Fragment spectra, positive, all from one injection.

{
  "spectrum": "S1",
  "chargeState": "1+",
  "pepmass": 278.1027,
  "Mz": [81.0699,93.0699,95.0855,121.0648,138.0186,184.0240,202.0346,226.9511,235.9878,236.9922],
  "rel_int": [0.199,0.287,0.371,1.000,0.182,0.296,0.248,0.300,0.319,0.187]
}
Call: [M+H]+ of C14H15NO5, probably MCA17-1, CC=CC=CC=CC(O)=C1C(=O)NC(CC(=O)O)C1=O. Retention time: 306 s.
Annotated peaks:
  184.0240: C7H6NO5+ (*C(O)=C1C(=O)NC(CC(=O)O)C1=O)
  138.0186: C6H4NO3+ (loss of C8H12O2)
  121.0648: C8H9O+ (loss of C6H7NO4)
  95.0855: C7H11+ (*C=CC=CC=CC)
  93.0699: C7H9+ (*C=CC=CC=CC)
  81.0699: C6H9+ (loss of C8H7NO5)
Candidates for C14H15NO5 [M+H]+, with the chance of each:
  MCA17-1, CC=CC=CC=CC(O)=C1C(=O)NC(CC(=O)O)C1=O (71%)
  something else (29%)

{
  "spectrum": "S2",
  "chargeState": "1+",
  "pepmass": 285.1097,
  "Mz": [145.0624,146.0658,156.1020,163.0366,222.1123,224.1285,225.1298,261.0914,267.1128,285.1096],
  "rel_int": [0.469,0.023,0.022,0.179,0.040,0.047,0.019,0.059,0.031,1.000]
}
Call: Tentative composition C15H18NaO4+. Retention time: 210 s.
Annotated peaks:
  285.1096: C15H18NaO4+ (precursor)
  163.0366: C7H8NaO3+ (loss of C8H10O)
  145.0624: C8H10NaO+ (loss of C7H8O3)

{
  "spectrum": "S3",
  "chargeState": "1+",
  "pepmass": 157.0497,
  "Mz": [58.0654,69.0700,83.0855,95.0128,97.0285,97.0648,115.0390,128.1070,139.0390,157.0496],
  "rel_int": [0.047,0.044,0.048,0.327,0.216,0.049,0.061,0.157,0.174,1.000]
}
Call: Losses from the precursor: H2O to 139.0390, C2H2O to 115.0390, C2H4O2 to 97.0285. Small ions: 139.0390 C7H7O3+, 115.0390 C5H7O3+, 97.0648 C6H9O+, 97.0285 C5H5O2+, 95.0128 C5H3O2+, 69.0700 C5H9+. Retention time: 175 s.

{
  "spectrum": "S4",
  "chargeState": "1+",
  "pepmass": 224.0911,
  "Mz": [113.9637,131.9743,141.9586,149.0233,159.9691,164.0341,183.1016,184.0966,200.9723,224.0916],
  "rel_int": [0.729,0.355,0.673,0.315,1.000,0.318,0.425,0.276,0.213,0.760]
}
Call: Composition C11H14NO4+; not identified further. This scan alone may not settle the call. Retention time: 132 s.

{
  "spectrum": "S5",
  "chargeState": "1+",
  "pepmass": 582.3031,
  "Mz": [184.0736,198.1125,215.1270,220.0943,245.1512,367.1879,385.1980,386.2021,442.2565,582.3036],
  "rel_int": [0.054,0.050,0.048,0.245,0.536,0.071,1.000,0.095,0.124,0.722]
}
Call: Tentative composition C31H45NNaO8+. Another ion of the same compound would help confirm this. Retention time: 254 s.
Annotated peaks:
  582.3036: C31H45NNaO8+ (precursor)
  442.2565: C24H37NNaO5+ (loss of C7H8O3)
  385.1980: C21H30NaO5+ (loss of C10H15NO3)
  367.1879: C21H28NaO4+
  245.1512: C14H22NaO2+
  220.0943: C10H15NNaO3+
  215.1270: C11H19O4+
  198.1125: C10H16NO3+
  184.0736: C10H11NNaO+

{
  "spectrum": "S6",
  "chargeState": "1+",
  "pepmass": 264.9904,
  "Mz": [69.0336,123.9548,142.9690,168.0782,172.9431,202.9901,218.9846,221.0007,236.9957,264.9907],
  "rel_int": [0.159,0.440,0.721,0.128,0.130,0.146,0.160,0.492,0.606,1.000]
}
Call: Tentative composition C6H11NaO6PS+. Retention time: 19 s.
Annotated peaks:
  264.9907: C6H11NaO6PS+ (precursor)
  236.9957: C5H11NaO5PS+ (loss of CO)
  221.0007: C5H11NaO4PS+ (loss of CO2)
  218.9846: C5H9NaO4PS+ (loss of CH2O2)
  202.9901: C5H9NaO3PS+ (loss of CH2O3)
  172.9431: C3H3NaO3PS+ (loss of C3H8O3)
  69.0336: C4H5O+ (loss of C2H6NaO5PS)

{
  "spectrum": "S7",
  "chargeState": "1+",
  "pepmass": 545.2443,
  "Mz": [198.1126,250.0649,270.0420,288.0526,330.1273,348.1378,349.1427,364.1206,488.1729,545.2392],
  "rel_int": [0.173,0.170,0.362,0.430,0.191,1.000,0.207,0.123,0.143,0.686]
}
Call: Candidate ion formulas, none certain: C35H33N2O4+ (92% of fragment height). Retention time: 310 s.

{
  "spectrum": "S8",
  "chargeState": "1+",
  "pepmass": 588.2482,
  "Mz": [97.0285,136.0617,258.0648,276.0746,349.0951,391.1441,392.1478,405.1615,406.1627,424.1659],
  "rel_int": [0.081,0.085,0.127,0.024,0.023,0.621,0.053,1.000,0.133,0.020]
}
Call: Candidate ion formulas, none certain: C28H38N5O7S+ (100% of fragment height). Small ions: 136.0617 C5H6N5+, 97.0285 C5H5O2+. Retention time: 197 s.

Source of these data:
Organism: Alternaria
MS platform: Q Exactive
Preparation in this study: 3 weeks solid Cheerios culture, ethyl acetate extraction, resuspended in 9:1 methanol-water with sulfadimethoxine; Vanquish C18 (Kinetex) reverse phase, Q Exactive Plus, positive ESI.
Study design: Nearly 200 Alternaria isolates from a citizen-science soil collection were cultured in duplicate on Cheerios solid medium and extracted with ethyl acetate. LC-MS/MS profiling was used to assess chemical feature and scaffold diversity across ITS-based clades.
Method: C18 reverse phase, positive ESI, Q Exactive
Material: fungal culture extract
Extract: ethyl acetate
Time: 3 weeks
Dataset: Chemical and Genetic Fungal Diversity
Keywords: LCMS, ALTERNARIA
Repository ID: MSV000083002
